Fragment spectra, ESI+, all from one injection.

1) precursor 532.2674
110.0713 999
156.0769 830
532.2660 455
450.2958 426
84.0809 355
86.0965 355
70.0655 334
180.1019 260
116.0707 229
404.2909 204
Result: Candidate ion formulas, none certain: C24H42N3O8S+, score 0.51. The first would be C24H41N3O8S as [M+H]+. Under C24H42N3O8S+: main product ions: 450.2958 C24H40N3O5+, 404.2909 C23H38N3O3+, 180.1019 C10H14NO2+, 156.0769 C6H10N3O2+, 116.0707 C5H10NO2+, 110.0713 C5H8N3+, 86.0965 C5H12N+, 84.0809 C5H10N+, 70.0655 C4H8N+. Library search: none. Observed at 2.8 min.

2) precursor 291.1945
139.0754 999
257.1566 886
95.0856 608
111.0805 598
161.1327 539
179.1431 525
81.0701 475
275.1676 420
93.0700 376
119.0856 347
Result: By mass alone: 161.1327 C12H17+, 119.0856 C9H11+, 111.0805 C7H11O+, 95.0856 C7H11+, 93.0700 C7H9+, 81.0701 C6H9+. No formula scored well. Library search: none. Observed at 2.8 min.

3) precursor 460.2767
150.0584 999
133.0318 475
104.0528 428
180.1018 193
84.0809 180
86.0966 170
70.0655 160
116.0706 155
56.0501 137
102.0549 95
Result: Best ion formula, uncertain: C23H39N3NaO5+. This ion alone may not settle the call. Some main peaks are unassigned, so the spectrum may be mixed. Observed at 2.8 min.

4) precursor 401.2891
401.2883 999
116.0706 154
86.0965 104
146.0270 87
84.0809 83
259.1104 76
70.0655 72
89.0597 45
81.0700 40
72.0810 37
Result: By mass alone: 116.0706 C5H10NO2+, 89.0597 C4H9O2+, 86.0965 C5H12N+, 84.0809 C5H10N+, 81.0700 C6H9+, 72.0810 C4H10N+, 70.0655 C4H8N+. No formula scored well. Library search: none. Observed at 2.8 min.

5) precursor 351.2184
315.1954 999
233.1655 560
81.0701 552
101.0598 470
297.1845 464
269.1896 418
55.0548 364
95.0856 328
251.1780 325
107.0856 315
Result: By mass alone: 107.0856 C8H11+, 101.0598 C5H9O2+, 95.0856 C7H11+, 81.0701 C6H9+, 55.0548 C4H7+. No formula scored well. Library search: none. Observed at 2.8 min.

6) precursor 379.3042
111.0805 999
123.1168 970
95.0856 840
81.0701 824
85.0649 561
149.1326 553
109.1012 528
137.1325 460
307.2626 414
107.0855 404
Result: By mass alone: 149.1326 C11H17+, 137.1325 C10H17+, 123.1168 C9H15+, 111.0805 C7H11O+, 109.1012 C8H13+, 107.0855 C8H11+, 95.0856 C7H11+, 85.0649 C5H9O+, 81.0701 C6H9+. No formula scored well. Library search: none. Observed at 2.8 min.

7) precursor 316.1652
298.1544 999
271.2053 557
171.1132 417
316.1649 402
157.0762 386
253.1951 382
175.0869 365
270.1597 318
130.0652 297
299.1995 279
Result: Likely CC(C)CC1NC(=O)C2CC3(O)c4ccccc4NC3N2C1=O or a close isomer (C17H21N3O3, [M+H]+). Class: Indoles and derivatives. Observed at 2.8 min.
Structure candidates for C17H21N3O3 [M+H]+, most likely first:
CC(C)CC1NC(=O)C2CC3(O)c4ccccc4NC3N2C1=O: 0.34
CCC(C)C1NC(=O)C2CC3(O)c4ccccc4NC3N2C1=O (in silico): 0.05
something else: 0.61
Peak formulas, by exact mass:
130.0652 C9H8N+ (C8H14N2O3 lost)
157.0762 C10H9N2+ (C7H13NO3 lost)
171.1132 C8H15N2O2+ (C9H7NO lost)
175.0869 C10H11N2O+ (C7H11NO2 lost)
270.1597 C16H20N3O+ (CH2O2 lost)
298.1544 C17H20N3O2+ (H2O lost)
316.1649 C17H22N3O3+ (precursor)

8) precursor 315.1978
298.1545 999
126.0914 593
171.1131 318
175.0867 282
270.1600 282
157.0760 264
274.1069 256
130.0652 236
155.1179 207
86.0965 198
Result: By mass alone: 86.0965 C5H12N+. No formula scored well. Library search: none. Observed at 2.8 min.

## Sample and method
Source: Mus musculus
Acquired on: Q Exactive
Study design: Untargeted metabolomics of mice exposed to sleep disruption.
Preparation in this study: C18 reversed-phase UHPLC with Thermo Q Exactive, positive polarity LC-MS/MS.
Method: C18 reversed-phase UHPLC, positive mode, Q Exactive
Treatment: sleep disruption (group not specified)
Strain: C57BL/6N
Data set: ONR MouseStudy
Keywords: Sleep disruption
MassIVE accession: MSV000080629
